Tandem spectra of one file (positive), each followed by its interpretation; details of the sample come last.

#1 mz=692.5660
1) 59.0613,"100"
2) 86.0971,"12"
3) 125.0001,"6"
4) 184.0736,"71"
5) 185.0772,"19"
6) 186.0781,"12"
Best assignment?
Candidate ion formulas, none certain: C37H79N3O6P+, score 0.08. Low-mass fragments fit 86.0971 C5H12N+, 59.0613 C2H7N2+. Eluted at 370 s.

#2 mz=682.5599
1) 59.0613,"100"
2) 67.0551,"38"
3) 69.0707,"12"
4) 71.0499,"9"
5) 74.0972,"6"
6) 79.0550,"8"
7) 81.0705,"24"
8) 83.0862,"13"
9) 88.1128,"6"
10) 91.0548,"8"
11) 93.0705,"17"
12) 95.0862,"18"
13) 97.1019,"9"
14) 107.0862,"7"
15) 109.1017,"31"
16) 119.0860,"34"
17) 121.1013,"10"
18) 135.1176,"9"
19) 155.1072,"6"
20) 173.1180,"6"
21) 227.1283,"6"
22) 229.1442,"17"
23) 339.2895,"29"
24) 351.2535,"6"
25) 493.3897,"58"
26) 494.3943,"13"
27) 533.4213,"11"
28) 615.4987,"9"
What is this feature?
Low-mass fragments fit 135.1176 C10H15+, 121.1013 C9H13+, 119.0860 C9H11+, 109.1017 C8H13+, 107.0862 C8H11+, 97.1019 C7H13+, 95.0862 C7H11+, 93.0705 C7H9+, 91.0548 C7H7+, 88.1128 C5H14N+, 83.0862 C6H11+, 81.0705 C6H9+, 79.0550 C6H7+, 74.0972 C4H12N+, 71.0499 C4H7O+, 69.0707 C5H9+, 67.0551 C5H7+, 59.0613 C2H7N2+. Eluted at 379 s.

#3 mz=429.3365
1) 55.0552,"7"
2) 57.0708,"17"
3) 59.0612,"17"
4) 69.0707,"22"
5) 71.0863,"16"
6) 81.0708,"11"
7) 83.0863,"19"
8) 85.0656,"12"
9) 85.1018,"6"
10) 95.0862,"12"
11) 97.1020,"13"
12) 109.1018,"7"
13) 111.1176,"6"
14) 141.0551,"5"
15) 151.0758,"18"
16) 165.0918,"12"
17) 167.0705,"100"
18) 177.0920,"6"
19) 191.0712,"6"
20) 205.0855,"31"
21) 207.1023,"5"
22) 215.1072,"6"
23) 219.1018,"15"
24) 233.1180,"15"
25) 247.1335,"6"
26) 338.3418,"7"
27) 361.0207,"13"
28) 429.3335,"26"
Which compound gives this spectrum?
Tentative composition C28H45O3+. Confidence 0.74. Eluted at 397 s.
Peaks: 429.3335: C28H45O3+ precursor | 247.1335: C15H19O3+ | 233.1180: C14H17O3+ | 219.1018: C13H15O3+ | 215.1072: C14H15O2+ | 207.1023: C12H15O3+ | 205.0855: C12H13O3+ | 191.0712: C11H11O3+ | 177.0920: C11H13O2+ | 167.0705: C9H11O3+ | 165.0918: C10H13O2+ | 151.0758: C9H11O2+ | 141.0551: C7H9O3+ | 111.1176: C8H15+ | 109.1018: C8H13+ | 97.1020: C7H13+ | 95.0862: C7H11+ | 85.1018: C6H13+ | 85.0656: C5H9O+ | 83.0863: C6H11+ | 81.0708: C6H9+ | 71.0863: C5H11+ | 69.0707: C5H9+ | 57.0708: C4H9+ | 55.0552: C4H7+

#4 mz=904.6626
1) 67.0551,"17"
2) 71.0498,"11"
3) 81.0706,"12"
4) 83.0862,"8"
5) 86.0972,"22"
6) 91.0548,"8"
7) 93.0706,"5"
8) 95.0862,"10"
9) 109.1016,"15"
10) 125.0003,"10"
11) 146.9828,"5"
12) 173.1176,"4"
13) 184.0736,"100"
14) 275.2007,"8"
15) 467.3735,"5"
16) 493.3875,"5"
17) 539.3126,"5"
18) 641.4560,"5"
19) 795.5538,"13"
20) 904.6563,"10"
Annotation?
Low-mass fragments fit 109.1016 C8H13+, 95.0862 C7H11+, 91.0548 C7H7+, 86.0972 C5H12N+, 83.0862 C6H11+, 81.0706 C6H9+, 67.0551 C5H7+. Eluted at 398 s.

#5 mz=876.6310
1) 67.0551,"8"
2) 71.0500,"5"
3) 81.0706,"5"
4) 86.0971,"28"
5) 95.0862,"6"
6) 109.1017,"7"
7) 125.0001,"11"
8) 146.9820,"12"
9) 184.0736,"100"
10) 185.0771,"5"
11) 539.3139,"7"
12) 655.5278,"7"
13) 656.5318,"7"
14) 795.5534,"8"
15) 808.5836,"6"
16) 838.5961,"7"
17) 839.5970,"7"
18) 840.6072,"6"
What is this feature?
Low-mass fragments fit 109.1017 C8H13+, 95.0862 C7H11+, 86.0971 C5H12N+, 67.0551 C5H7+. Eluted at 405 s.

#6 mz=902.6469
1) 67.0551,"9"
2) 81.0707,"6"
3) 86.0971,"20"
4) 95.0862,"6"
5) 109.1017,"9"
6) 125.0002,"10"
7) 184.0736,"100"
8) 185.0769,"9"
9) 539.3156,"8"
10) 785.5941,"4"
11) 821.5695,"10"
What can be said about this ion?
Low-mass fragments fit 109.1017 C8H13+, 95.0862 C7H11+, 86.0971 C5H12N+, 81.0707 C6H9+, 67.0551 C5H7+. Eluted at 405 s.

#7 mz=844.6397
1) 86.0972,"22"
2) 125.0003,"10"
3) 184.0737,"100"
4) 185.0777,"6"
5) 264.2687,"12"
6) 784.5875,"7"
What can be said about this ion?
Tentative composition C47H91NO9P+. Confidence 0.65. Eluted at 414 s.
Peaks: 784.5875: C44H83NO8P+ (C3H8O lost) | 264.2687: C18H34N+ | 125.0003: C2H6O4P+ | 86.0972: C5H12N+

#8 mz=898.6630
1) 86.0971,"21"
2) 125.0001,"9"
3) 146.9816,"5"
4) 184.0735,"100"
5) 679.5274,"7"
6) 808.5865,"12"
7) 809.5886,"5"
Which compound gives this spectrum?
Ion C54H93NO7P+, likely [M+H-H2O]+ of C54H94NO8P; structure open. Confidence 0.75. Eluted at 427 s.
Peaks: 679.5274: C44H72O3P+ | 125.0001: C2H6O4P+ | 86.0971: C5H12N+

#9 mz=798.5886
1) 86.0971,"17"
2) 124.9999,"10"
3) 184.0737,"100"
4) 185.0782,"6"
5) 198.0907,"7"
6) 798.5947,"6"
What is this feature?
Tentative composition C45H83NO8P+. Eluted at 432 s.

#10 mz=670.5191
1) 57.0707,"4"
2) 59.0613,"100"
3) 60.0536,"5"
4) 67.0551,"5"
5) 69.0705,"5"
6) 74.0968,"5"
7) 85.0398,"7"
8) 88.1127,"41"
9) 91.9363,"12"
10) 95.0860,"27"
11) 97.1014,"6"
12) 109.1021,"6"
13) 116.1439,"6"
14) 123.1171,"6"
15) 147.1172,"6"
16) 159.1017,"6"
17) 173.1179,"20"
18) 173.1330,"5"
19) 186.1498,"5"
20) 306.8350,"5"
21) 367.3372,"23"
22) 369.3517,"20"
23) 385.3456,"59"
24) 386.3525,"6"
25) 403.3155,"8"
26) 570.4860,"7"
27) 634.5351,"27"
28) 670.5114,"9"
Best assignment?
Low-mass fragments fit 173.1330 C13H17+, 147.1172 C11H15+, 123.1171 C9H15+, 116.1439 C7H18N+, 109.1021 C8H13+, 97.1014 C7H13+, 95.0860 C7H11+, 88.1127 C5H14N+, 85.0398 C3H5N2O+, 59.0613 C2H7N2+. Eluted at 465 s.

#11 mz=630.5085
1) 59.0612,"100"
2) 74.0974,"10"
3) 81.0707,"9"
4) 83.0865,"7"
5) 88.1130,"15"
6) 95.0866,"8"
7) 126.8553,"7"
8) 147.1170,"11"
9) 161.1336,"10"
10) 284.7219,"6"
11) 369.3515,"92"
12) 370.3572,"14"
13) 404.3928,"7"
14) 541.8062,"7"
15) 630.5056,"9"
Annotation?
Low-mass fragments fit 161.1336 C12H17+, 147.1170 C11H15+, 95.0866 C7H11+, 88.1130 C5H14N+, 83.0865 C6H11+, 81.0707 C6H9+, 74.0974 C4H12N+, 59.0612 C2H7N2+. Eluted at 488 s.

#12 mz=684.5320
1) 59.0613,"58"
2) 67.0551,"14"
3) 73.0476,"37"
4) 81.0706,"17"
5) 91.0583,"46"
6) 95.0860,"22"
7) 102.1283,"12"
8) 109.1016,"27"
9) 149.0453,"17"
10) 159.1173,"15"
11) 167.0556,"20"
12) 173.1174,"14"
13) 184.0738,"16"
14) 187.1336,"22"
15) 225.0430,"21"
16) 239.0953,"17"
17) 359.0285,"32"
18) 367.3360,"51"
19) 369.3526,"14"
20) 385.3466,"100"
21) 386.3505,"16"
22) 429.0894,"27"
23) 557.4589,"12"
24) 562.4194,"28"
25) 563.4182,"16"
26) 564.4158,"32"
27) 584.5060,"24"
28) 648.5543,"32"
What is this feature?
Low-mass fragments fit 159.1173 C12H15+, 109.1016 C8H13+, 102.1283 C6H16N+, 95.0860 C7H11+, 81.0706 C6H9+, 67.0551 C5H7+, 59.0613 C2H7N2+. Eluted at 503 s.

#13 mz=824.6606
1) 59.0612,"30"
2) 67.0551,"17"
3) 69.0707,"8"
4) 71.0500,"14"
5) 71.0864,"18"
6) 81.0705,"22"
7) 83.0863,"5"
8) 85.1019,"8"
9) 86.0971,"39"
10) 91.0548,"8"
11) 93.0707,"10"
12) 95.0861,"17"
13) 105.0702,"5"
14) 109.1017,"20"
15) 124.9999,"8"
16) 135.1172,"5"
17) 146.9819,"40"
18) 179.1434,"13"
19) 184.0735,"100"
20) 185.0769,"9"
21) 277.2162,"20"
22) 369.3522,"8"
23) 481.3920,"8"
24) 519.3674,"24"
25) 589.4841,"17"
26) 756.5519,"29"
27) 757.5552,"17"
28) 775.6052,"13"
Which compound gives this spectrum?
Low-mass fragments fit 109.1017 C8H13+, 95.0861 C7H11+, 93.0707 C7H9+, 91.0548 C7H7+, 86.0971 C5H12N+, 85.1019 C6H13+, 81.0705 C6H9+, 71.0864 C5H11+, 71.0500 C4H7O+, 69.0707 C5H9+, 67.0551 C5H7+, 59.0612 C2H7N2+. Eluted at 513 s.

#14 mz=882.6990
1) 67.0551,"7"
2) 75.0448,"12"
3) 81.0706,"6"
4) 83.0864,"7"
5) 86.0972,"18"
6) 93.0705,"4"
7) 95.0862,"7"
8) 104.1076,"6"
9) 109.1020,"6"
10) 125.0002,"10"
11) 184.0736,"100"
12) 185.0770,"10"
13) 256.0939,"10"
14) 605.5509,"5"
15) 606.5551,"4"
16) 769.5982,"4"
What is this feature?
Tentative composition C51H97NO8P+. Confidence 0.84. Eluted at 519 s.
Peaks: 769.5982: C48H82O5P+ | 605.5509: C39H73O4+ | 256.0939: C8H19NO6P+ | 125.0002: C2H6O4P+ | 109.1020: C8H13+ | 104.1076: C5H14NO+ | 95.0862: C7H11+ | 93.0705: C7H9+ | 86.0972: C5H12N+ | 83.0864: C6H11+ | 81.0706: C6H9+ | 75.0448: C3H7O2+ | 67.0551: C5H7+

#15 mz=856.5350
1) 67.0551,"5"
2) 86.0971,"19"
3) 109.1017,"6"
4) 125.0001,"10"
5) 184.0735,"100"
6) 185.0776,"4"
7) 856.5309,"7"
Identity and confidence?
Low-mass fragments fit 109.1017 C8H13+, 86.0971 C5H12N+, 67.0551 C5H7+. Eluted at 520 s.

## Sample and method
Organism or sample type: Homo sapiens
Sample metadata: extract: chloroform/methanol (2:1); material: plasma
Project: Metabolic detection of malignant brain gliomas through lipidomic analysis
